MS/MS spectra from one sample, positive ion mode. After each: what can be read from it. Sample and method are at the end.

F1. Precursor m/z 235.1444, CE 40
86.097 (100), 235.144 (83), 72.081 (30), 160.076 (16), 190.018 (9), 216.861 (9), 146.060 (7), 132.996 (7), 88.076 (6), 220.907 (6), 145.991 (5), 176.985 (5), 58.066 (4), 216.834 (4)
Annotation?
[M+H]+ of C13H18N2O2; a weak lead is CC(O)CNCCc1c[nH]c2ccc(O)cc12 or something close to it. This spectrum alone may not be enough to confirm it. (p = 0.55) The spectrum may be mixed. Retention time: 3.9 min.
Fragment ions: 235.144 C13H19N2O2+ (precursor); 160.076 C10H10NO+ (loss of C3H9NO); 146.060 C9H8NO+ (loss of C4H11NO); 88.076 C4H10NO+ (loss of C9H9NO); 86.097 C5H12N+ (loss of C8H7NO2); 72.081 C4H10N+ (loss of C9H9NO2); 58.066 C3H8N+ (loss of C10H11NO2)
Possible structures for C13H18N2O2 [M+H]+ (probability): CC(O)CNCCc1c[nH]c2ccc(O)cc12, p=38%; CC(CO)NCCc1c[nH]c2ccc(O)cc12, p=3%; other, p=59%

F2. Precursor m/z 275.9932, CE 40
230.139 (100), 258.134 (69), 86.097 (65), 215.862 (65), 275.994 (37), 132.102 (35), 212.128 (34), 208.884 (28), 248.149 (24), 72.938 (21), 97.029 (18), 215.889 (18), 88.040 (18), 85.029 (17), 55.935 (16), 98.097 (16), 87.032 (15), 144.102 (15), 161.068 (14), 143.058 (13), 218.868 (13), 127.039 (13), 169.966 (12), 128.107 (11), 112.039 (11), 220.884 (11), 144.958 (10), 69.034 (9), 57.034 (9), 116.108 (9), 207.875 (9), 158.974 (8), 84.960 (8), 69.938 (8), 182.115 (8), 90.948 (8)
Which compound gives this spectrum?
Likely inorganic or metal-containing ion. This scan alone may not settle the call. (p = 0.78) The spectrum may be mixed. Retention time: 3.9 min.

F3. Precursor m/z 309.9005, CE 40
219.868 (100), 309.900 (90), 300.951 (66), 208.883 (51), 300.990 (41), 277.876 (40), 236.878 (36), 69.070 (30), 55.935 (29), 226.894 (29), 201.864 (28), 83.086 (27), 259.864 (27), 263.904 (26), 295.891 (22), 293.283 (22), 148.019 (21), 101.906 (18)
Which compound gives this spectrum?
Likely inorganic or metal-containing ion. (p = 0.80) The spectrum may be mixed. Retention time: 3.9 min.

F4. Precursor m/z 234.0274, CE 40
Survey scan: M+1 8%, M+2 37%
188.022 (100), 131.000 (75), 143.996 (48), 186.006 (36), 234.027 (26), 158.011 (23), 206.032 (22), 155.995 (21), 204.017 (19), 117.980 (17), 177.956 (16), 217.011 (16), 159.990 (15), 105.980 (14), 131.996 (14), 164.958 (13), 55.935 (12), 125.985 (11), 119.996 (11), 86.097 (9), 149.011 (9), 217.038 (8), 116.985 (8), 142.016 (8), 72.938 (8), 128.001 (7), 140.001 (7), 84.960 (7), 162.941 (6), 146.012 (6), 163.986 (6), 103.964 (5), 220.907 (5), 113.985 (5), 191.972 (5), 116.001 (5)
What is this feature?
Reads as nickel adduct ion (NiC7H14NO4+). (p = 0.63). Retention time: 3.9 min.

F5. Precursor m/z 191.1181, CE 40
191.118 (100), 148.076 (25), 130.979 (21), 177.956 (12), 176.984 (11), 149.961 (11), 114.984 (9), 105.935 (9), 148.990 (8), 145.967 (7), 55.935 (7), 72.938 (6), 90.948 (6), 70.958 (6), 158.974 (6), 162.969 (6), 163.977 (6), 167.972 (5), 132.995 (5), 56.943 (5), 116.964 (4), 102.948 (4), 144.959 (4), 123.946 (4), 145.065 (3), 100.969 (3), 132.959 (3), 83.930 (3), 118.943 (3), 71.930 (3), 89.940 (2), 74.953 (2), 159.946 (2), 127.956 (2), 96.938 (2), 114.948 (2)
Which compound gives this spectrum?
Likely inorganic or metal-containing ion. (p = 0.80) The spectrum may be mixed. Retention time: 3.9 min.

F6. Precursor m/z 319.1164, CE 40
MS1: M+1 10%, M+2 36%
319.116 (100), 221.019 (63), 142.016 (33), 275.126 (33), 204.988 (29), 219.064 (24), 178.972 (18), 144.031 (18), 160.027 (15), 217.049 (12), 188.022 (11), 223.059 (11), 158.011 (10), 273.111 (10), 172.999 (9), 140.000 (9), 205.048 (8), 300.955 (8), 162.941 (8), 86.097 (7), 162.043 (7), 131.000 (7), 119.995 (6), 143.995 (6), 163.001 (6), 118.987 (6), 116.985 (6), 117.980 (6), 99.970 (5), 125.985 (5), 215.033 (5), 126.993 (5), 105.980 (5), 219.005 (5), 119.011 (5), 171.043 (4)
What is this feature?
Losses from the precursor: CH2O2 to 273.111. By mass alone: 86.097 C5H12N+. Formula: undetermined. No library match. Retention time: 3.9 min.

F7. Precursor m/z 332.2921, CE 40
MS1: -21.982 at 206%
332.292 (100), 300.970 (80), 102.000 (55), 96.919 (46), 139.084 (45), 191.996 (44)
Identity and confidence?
Tentative composition C20H39NNaO+. This ion alone may not settle the call. Much of the strong signal is not assigned to this ion. Retention time: 3.9 min.

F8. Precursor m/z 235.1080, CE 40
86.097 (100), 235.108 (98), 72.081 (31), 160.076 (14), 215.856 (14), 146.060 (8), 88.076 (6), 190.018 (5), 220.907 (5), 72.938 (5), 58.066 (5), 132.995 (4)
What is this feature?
C12H15N2O3+; most likely C12H14N2O3 as [M+H]+. No structure assigned. The spectrum may be mixed. Retention time: 3.9 min.

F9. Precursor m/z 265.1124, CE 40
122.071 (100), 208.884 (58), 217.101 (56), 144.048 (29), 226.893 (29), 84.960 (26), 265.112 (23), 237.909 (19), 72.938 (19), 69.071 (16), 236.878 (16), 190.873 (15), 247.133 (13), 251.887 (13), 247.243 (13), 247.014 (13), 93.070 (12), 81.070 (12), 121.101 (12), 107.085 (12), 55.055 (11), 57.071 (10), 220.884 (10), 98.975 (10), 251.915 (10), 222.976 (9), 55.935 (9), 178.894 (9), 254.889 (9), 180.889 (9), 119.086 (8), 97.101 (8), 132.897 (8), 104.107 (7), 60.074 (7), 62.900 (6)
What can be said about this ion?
Tentative composition C12H17N4OS+. The spectrum may be mixed. Retention time: 3.9 min.

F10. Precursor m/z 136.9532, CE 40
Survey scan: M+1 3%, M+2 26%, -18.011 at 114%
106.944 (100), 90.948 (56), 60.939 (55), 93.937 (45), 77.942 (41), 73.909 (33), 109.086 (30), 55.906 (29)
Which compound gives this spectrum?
Likely inorganic or metal-containing ion. (p = 0.80). Retention time: 4.0 min.

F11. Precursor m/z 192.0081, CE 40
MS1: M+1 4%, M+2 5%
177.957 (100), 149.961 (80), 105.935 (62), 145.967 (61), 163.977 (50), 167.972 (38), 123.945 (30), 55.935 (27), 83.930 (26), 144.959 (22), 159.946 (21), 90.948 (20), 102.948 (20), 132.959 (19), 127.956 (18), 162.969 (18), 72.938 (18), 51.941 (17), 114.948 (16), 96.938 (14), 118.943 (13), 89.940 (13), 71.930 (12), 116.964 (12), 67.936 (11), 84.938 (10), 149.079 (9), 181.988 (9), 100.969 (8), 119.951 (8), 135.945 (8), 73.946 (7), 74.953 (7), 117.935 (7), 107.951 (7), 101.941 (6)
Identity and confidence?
Likely inorganic or metal-containing ion. (p = 0.80). Retention time: 4.0 min.

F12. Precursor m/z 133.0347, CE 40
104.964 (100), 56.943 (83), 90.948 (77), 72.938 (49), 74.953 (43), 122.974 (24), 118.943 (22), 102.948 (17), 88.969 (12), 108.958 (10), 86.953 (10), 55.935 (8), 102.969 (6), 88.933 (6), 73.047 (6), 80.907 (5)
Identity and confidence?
Likely inorganic or metal-containing ion. (p = 0.80) The spectrum may be mixed. Retention time: 4.0 min.

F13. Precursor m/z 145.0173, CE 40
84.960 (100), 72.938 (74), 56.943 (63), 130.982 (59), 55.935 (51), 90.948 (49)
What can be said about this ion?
Likely inorganic or metal-containing ion. (p = 0.80) The spectrum may be mixed. Retention time: 4.0 min.

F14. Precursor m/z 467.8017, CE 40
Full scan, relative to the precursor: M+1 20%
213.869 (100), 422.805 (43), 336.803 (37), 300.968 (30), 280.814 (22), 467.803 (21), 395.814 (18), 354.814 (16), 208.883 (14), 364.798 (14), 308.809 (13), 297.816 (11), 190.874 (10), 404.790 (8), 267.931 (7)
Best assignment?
Likely inorganic or metal-containing ion. (p = 0.80). Retention time: 4.0 min.

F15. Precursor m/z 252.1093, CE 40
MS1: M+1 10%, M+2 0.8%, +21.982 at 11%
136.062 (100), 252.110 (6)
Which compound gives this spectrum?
Tentatively Deoxyadenosine, Nc1ncnc2c1ncn2C1CC(O)C(CO)O1 (C10H13N5O3, [M+H]+). (p = 0.56). Retention time: 4.0 min.
Fragment ions: 252.110 C10H14N5O3+ (precursor); 136.062 C5H6N5+ (loss of C5H8O3)
Possible structures for C10H13N5O3 [M+H]+ (probability): Deoxyadenosine, Nc1ncnc2c1ncn2C1CC(O)C(CO)O1, p=56%; 5'-deoxyadenosine, CC1OC(n2cnc3c(N)ncnc32)C(O)C1O, p=5%; other, p=39%

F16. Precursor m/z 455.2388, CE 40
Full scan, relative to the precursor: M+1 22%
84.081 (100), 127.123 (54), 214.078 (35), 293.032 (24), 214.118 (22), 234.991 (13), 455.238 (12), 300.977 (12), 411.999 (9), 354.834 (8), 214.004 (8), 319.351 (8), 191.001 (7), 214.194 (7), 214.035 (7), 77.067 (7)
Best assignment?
By mass alone: 127.123 C7H15N2+, 84.081 C5H10N+. Possible markers: 84.081 (lysine or pipecolate immonium). Formula: undetermined. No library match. Retention time: 4.0 min.

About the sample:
Species: Triticum aestivum
Mass spectrometer: Thermo Q Exactive HF-X Orbitrap
Material: grain
Extract: 80% methanol
Strain: Zhengmai 7698
Method: positive polarity, C18
This injection: cultivar: ZM7698; chromatography: Reversed phase; Thermo Hypersil GOLD C18 (100 x 2.1mm, 1.9um)
Data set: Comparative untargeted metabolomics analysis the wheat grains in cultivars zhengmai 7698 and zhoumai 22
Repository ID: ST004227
